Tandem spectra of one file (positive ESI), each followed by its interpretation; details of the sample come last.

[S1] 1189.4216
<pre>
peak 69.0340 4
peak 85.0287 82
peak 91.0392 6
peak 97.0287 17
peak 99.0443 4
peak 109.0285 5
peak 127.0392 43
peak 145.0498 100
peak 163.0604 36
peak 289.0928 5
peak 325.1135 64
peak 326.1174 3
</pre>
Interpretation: Formula: undetermined. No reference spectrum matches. RT = 0.7 min

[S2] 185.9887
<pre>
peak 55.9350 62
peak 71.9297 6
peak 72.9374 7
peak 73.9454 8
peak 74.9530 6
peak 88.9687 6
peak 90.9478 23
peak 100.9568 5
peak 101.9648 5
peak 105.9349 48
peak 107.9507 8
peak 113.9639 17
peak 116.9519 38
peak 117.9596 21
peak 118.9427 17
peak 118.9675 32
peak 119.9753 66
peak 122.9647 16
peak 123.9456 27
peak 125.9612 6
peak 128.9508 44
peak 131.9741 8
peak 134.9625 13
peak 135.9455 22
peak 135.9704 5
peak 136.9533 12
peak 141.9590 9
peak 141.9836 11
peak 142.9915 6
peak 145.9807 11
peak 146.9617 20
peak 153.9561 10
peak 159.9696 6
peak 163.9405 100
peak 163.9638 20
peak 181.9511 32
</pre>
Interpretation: Reads as inorganic or metal-containing ion. RT = 14.2 min

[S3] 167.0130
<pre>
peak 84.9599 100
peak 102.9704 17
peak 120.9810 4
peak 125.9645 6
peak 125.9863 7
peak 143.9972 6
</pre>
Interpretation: Reads as inorganic or metal-containing ion. RT = 10.4 min

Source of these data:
Acquired on: Q Exactive
Study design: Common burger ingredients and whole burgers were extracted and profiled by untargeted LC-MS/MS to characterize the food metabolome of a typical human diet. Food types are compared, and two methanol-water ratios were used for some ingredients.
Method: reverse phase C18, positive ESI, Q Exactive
Extract: methanol-water 1:1
Material: Buns
Data set: Burger ingredients common human diet
MassIVE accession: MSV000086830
